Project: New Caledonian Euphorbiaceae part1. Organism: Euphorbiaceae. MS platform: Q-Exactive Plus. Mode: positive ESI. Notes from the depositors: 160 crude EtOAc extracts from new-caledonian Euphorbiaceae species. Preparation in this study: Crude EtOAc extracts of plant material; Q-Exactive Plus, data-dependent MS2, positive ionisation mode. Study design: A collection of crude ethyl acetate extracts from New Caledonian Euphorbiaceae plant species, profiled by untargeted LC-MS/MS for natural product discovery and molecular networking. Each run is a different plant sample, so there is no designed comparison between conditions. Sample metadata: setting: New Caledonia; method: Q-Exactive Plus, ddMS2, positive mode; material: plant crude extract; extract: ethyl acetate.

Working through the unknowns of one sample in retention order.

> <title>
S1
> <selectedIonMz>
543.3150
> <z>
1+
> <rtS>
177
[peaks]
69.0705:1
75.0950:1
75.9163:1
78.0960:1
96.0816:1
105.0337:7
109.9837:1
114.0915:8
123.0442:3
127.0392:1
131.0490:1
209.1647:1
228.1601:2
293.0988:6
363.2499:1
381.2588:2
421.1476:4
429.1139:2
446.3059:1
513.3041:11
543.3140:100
By mass alone: 131.0490 C9H7O+, 127.0392 C6H7O3+, 123.0442 C7H7O2+, 114.0915 C6H12NO+. Formula: undetermined. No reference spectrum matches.

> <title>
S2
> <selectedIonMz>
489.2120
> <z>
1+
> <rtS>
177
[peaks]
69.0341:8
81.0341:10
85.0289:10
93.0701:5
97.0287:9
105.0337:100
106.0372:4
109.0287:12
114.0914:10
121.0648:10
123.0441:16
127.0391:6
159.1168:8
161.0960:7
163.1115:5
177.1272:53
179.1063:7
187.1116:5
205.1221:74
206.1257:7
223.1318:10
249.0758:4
By mass alone: 161.0960 C11H13O+, 159.1168 C12H15+, 127.0391 C6H7O3+, 123.0441 C7H7O2+, 121.0648 C8H9O+, 114.0914 C6H12NO+, 109.0287 C6H5O2+, 97.0287 C5H5O2+, 93.0701 C7H9+, 85.0289 C4H5O2+, 81.0341 C5H5O+. Formula: undetermined. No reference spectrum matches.

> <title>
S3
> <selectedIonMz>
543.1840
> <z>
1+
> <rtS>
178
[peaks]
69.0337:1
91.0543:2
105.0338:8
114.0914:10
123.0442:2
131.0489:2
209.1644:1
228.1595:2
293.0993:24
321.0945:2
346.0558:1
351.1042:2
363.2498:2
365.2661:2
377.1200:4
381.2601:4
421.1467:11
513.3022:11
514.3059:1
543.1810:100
By mass alone: 131.0489 C9H7O+, 123.0442 C7H7O2+, 114.0914 C6H12NO+, 91.0543 C7H7+. Formula: undetermined. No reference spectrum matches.

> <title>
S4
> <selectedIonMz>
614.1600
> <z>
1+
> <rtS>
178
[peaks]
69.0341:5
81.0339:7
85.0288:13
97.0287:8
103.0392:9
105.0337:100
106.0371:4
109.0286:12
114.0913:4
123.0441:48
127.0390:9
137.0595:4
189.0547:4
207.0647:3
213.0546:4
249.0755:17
By mass alone: 127.0390 C6H7O3+, 123.0441 C7H7O2+, 109.0286 C6H5O2+, 103.0392 C4H7O3+, 97.0287 C5H5O2+, 85.0288 C4H5O2+, 81.0339 C5H5O+. Formula: undetermined. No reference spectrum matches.

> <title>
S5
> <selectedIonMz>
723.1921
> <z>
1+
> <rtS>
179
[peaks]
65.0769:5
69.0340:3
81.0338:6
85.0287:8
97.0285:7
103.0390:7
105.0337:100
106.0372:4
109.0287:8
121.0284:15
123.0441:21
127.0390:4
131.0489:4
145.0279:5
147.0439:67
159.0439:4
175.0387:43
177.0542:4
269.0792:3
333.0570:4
By mass alone: 123.0441 C7H7O2+, 109.0287 C6H5O2+, 103.0390 C4H7O3+, 97.0285 C5H5O2+, 85.0287 C4H5O2+, 81.0338 C5H5O+. Formula: undetermined. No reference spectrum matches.

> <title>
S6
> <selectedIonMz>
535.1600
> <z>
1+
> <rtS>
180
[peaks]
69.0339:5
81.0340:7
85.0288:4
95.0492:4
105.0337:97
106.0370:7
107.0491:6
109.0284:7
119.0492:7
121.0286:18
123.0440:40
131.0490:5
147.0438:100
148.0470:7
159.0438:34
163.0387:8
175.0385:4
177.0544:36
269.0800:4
By mass alone: 131.0490 C9H7O+, 123.0440 C7H7O2+, 109.0284 C6H5O2+, 107.0491 C7H7O+, 81.0340 C5H5O+, 69.0339 C4H5O+. Formula: undetermined. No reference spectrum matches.

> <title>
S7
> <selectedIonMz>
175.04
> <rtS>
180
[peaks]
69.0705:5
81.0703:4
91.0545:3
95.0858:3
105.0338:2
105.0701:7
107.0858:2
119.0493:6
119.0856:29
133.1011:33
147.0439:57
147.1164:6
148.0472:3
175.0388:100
Formula: undetermined. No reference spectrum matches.

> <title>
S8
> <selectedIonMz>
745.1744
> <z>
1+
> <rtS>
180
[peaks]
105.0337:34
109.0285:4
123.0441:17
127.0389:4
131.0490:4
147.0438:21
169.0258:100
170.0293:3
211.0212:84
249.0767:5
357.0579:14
By mass alone: 123.0441 C7H7O2+. Formula: undetermined. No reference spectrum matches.

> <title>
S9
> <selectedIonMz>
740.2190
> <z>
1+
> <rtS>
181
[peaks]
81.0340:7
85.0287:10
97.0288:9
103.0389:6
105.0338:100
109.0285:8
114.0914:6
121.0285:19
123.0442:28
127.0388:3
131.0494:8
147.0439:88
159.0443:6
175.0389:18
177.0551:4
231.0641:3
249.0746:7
By mass alone: 123.0442 C7H7O2+, 114.0914 C6H12NO+, 109.0285 C6H5O2+, 103.0389 C4H7O3+, 97.0288 C5H5O2+, 85.0287 C4H5O2+, 81.0340 C5H5O+. Formula: undetermined. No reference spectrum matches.

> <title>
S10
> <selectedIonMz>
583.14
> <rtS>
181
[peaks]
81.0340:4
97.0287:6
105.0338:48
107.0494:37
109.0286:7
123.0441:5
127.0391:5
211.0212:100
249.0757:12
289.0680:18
By mass alone: 109.0286 C6H5O2+, 107.0494 C7H7O+, 97.0287 C5H5O2+. Formula: undetermined. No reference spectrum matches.

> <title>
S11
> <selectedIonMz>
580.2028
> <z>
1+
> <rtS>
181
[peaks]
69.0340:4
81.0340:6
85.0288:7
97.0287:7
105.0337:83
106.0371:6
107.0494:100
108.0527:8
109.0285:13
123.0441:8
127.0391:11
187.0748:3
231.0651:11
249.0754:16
By mass alone: 127.0391 C6H7O3+, 123.0441 C7H7O2+, 109.0285 C6H5O2+, 107.0494 C7H7O+, 97.0287 C5H5O2+, 85.0288 C4H5O2+, 81.0340 C5H5O+. Formula: undetermined. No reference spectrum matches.

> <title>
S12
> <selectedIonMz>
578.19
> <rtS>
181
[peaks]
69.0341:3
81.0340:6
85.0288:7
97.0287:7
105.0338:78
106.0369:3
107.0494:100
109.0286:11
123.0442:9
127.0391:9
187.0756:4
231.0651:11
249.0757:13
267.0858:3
By mass alone: 127.0391 C6H7O3+, 123.0442 C7H7O2+, 109.0286 C6H5O2+, 107.0494 C7H7O+, 97.0287 C5H5O2+, 85.0288 C4H5O2+, 81.0340 C5H5O+. Formula: undetermined. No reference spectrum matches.

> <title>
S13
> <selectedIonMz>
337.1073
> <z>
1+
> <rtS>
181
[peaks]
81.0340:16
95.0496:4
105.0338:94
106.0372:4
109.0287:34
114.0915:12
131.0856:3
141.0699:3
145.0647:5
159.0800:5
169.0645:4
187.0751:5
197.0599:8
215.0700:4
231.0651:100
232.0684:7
By mass alone: 114.0915 C6H12NO+, 109.0287 C6H5O2+, 81.0340 C5H5O+. Formula: undetermined. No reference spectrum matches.

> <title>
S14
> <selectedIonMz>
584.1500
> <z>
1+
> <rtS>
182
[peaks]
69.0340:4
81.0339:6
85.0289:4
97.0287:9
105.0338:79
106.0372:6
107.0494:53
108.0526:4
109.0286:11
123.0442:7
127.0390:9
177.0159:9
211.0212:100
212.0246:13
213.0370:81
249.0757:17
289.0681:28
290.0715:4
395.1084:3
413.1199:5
By mass alone: 127.0390 C6H7O3+, 123.0442 C7H7O2+, 109.0286 C6H5O2+, 107.0494 C7H7O+, 97.0287 C5H5O2+, 81.0339 C5H5O+. Formula: undetermined. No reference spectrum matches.

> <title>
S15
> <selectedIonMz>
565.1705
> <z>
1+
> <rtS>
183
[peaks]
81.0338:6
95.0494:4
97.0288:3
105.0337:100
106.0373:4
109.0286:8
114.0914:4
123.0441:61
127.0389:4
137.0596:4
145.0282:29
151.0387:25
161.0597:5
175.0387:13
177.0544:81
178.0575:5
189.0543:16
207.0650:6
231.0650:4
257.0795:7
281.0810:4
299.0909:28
By mass alone: 151.0387 C8H7O3+, 123.0441 C7H7O2+, 109.0286 C6H5O2+, 81.0338 C5H5O+. Formula: undetermined. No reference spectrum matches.

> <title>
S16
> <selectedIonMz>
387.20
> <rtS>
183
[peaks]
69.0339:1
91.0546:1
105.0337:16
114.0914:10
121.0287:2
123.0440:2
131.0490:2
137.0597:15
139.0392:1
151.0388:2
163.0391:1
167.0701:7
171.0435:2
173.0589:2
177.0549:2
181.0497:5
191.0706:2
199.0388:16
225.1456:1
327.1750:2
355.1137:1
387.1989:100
By mass alone: 151.0388 C8H7O3+, 139.0392 C7H7O3+, 131.0490 C9H7O+, 123.0440 C7H7O2+, 114.0914 C6H12NO+, 91.0546 C7H7+, 69.0339 C4H5O+. Formula: undetermined. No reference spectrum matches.

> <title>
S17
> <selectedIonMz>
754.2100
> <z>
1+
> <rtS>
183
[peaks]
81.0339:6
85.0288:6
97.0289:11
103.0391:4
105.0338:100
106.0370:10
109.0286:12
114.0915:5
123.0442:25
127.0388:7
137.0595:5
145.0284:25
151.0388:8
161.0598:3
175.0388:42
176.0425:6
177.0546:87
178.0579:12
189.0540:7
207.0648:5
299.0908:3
By mass alone: 151.0388 C8H7O3+, 127.0388 C6H7O3+, 123.0442 C7H7O2+, 109.0286 C6H5O2+, 97.0289 C5H5O2+, 85.0288 C4H5O2+, 81.0339 C5H5O+. Formula: undetermined. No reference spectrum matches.

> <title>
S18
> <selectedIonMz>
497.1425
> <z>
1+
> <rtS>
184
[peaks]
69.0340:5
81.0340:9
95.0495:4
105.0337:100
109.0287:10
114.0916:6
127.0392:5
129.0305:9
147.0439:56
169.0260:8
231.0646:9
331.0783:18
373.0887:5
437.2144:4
By mass alone: 127.0392 C6H7O3+, 114.0916 C6H12NO+, 109.0287 C6H5O2+, 81.0340 C5H5O+. Formula: undetermined. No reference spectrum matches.

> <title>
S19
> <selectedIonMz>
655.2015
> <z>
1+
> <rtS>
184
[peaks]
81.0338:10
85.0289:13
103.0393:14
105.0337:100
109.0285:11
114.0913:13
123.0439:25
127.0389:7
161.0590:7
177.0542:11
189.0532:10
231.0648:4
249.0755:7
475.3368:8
By mass alone: 127.0389 C6H7O3+, 123.0439 C7H7O2+, 114.0913 C6H12NO+, 109.0285 C6H5O2+, 103.0393 C4H7O3+, 85.0289 C4H5O2+, 81.0338 C5H5O+. Formula: undetermined. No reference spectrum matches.

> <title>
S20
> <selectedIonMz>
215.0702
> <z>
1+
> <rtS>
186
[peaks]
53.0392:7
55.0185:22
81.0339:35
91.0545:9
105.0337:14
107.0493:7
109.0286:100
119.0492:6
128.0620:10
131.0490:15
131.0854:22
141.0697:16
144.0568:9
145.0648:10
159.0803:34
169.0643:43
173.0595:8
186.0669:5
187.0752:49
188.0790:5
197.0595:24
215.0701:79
By mass alone: 159.0803 C11H11O+, 141.0697 C11H9+, 109.0286 C6H5O2+, 107.0493 C7H7O+, 91.0545 C7H7+, 81.0339 C5H5O+. Formula: undetermined. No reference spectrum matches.

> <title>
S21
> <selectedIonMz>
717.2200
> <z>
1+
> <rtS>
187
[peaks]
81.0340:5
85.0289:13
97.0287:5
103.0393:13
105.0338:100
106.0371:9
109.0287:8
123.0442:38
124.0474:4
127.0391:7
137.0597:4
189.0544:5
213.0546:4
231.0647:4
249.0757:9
Tentative composition C34H38NO16+. The selected precursor is its M+1 isotope peak.

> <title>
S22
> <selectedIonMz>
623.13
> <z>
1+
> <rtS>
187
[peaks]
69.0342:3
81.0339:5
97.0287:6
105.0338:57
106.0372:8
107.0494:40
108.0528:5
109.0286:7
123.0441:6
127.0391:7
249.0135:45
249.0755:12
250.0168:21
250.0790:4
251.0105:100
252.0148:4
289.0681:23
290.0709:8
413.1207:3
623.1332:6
By mass alone: 127.0391 C6H7O3+, 123.0441 C7H7O2+, 109.0286 C6H5O2+, 107.0494 C7H7O+, 97.0287 C5H5O2+. Formula: undetermined. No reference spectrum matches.
